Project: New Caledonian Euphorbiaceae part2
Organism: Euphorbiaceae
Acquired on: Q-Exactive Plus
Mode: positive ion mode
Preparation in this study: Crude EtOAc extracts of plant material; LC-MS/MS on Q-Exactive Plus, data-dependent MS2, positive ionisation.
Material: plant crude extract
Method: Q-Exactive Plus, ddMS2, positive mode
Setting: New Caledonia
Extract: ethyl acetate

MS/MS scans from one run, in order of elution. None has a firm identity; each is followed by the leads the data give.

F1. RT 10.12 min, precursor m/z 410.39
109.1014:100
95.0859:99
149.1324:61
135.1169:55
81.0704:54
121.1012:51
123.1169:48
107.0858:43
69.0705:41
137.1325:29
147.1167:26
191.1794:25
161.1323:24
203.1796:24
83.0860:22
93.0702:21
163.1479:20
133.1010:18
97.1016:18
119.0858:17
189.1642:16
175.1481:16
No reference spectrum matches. No confident formula. By mass alone: 163.1479 C12H19+, 161.1323 C12H17+, 149.1324 C11H17+, 137.1325 C10H17+, 119.0858 C9H11+, 109.1014 C8H13+, 107.0858 C8H11+, 97.1016 C7H13+, 95.0859 C7H11+, 93.0702 C7H9+, 83.0860 C6H11+, 81.0704 C6H9+, 69.0705 C5H9+.

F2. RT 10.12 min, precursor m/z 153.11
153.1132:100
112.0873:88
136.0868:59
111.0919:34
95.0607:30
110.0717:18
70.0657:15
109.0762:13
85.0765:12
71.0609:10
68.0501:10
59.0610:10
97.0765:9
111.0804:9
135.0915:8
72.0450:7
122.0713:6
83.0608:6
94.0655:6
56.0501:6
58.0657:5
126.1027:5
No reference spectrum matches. No confident formula. By mass alone: 85.0765 C4H9N2+, 71.0609 C3H7N2+, 70.0657 C4H8N+, 58.0657 C3H8N+.

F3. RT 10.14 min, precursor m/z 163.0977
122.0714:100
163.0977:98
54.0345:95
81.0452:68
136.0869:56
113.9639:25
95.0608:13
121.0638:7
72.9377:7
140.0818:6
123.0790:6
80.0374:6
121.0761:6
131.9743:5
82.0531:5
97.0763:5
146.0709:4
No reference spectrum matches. No confident formula. By mass alone: 136.0869 C7H10N3+, 122.0714 C6H8N3+, 121.0761 C7H9N2+, 95.0608 C5H7N2+, 81.0452 C4H5N2+.

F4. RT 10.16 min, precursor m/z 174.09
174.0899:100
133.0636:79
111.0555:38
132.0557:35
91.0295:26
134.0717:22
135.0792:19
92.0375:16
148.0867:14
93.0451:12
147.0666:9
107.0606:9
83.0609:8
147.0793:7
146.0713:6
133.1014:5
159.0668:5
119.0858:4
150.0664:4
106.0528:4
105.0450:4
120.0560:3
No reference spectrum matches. No confident formula. By mass alone: 159.0668 C8H7N4+, 147.0666 C7H7N4+, 146.0713 C8H8N3+, 134.0717 C7H8N3+, 132.0557 C7H6N3+, 119.0858 C9H11+, 107.0606 C6H7N2+.

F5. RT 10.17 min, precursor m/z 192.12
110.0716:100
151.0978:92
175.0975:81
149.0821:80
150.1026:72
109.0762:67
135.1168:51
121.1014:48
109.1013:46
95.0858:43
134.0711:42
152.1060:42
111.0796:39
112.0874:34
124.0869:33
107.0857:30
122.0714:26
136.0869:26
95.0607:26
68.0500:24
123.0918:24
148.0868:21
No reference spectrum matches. No confident formula. By mass alone: 124.0869 C6H10N3+.

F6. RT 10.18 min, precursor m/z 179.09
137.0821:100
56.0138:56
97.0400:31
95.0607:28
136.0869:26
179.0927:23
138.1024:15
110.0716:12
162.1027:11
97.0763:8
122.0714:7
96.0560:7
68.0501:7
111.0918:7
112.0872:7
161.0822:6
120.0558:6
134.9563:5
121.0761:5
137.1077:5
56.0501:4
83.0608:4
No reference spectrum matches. No confident formula. By mass alone: 137.0821 C6H9N4+, 112.0872 C5H10N3+, 111.0918 C6H11N2+, 110.0716 C5H8N3+, 97.0763 C5H9N2+, 97.0400 C4H5N2O+, 96.0560 C4H6N3+, 95.0607 C5H7N2+.

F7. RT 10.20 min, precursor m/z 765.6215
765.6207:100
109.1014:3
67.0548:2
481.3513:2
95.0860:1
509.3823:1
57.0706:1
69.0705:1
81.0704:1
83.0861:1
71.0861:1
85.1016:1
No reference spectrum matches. No confident formula. By mass alone: 109.1014 C8H13+, 95.0860 C7H11+, 85.1016 C6H13+, 83.0861 C6H11+, 81.0704 C6H9+, 71.0861 C5H11+, 69.0705 C5H9+, 67.0548 C5H7+.

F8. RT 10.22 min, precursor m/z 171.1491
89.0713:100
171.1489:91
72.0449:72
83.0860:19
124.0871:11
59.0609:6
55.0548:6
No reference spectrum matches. No confident formula. By mass alone: 89.0713 C3H9N2O+, 83.0860 C6H11+, 72.0449 C3H6NO+, 59.0609 C2H7N2+, 55.0548 C4H7+.

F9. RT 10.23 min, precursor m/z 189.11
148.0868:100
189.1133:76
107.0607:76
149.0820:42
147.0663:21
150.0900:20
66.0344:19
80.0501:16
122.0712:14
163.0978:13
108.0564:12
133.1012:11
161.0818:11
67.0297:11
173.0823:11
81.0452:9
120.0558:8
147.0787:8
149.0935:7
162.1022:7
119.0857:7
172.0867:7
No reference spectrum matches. No confident formula. By mass alone: 122.0712 C6H8N3+, 107.0607 C6H7N2+, 81.0452 C4H5N2+, 80.0501 C5H6N+, 67.0297 C3H3N2+, 66.0344 C4H4N+.

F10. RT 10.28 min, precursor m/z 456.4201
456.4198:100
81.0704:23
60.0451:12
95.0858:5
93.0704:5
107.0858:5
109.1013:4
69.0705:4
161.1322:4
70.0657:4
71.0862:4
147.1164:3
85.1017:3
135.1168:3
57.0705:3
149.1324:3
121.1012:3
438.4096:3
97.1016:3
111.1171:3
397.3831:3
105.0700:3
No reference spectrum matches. No confident formula. By mass alone: 161.1322 C12H17+, 149.1324 C11H17+, 111.1171 C8H15+, 109.1013 C8H13+, 107.0858 C8H11+, 105.0700 C8H9+, 97.1016 C7H13+, 95.0858 C7H11+, 93.0704 C7H9+, 85.1017 C6H13+, 81.0704 C6H9+, 70.0657 C4H8N+, 69.0705 C5H9+, 57.0705 C4H9+.

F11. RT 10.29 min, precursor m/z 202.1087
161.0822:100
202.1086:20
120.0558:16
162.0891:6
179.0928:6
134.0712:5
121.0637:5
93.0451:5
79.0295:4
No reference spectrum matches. No confident formula. By mass alone: 161.0822 C8H9N4+, 134.0712 C7H8N3+, 120.0558 C6H6N3+.

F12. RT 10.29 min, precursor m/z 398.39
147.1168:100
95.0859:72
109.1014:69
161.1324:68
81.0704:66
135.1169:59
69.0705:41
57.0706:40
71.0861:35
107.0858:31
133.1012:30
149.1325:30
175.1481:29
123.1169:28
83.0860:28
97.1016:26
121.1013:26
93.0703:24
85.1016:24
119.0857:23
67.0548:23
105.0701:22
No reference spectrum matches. No confident formula. By mass alone: 161.1324 C12H17+, 149.1325 C11H17+, 119.0857 C9H11+, 109.1014 C8H13+, 107.0858 C8H11+, 105.0701 C8H9+, 97.1016 C7H13+, 95.0859 C7H11+, 93.0703 C7H9+, 85.1016 C6H13+, 83.0860 C6H11+, 81.0704 C6H9+, 71.0861 C5H11+, 69.0705 C5H9+, 67.0548 C5H7+.

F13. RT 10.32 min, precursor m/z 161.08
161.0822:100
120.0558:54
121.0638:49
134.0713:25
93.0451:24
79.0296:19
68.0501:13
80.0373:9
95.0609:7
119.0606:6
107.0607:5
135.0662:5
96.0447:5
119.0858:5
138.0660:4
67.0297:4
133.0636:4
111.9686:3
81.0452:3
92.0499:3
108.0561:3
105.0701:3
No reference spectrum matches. No confident formula. By mass alone: 135.0662 C6H7N4+, 108.0561 C5H6N3+, 107.0607 C6H7N2+, 96.0447 C5H6NO+, 95.0609 C5H7N2+, 93.0451 C5H5N2+, 92.0499 C6H6N+, 81.0452 C4H5N2+, 79.0296 C4H3N2+, 68.0501 C4H6N+, 67.0297 C3H3N2+.

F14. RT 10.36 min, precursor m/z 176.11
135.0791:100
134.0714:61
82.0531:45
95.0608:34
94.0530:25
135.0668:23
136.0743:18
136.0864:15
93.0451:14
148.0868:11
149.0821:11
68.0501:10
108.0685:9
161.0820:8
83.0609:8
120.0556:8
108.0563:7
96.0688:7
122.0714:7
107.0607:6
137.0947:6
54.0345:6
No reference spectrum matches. No confident formula.

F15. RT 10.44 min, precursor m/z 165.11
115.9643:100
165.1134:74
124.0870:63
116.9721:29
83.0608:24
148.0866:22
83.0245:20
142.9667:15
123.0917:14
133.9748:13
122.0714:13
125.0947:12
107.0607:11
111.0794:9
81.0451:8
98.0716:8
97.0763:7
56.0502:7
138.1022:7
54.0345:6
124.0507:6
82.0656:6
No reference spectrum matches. No confident formula. By mass alone: 98.0716 C4H8N3+, 97.0763 C5H9N2+, 83.0608 C4H7N2+, 82.0656 C5H8N+.
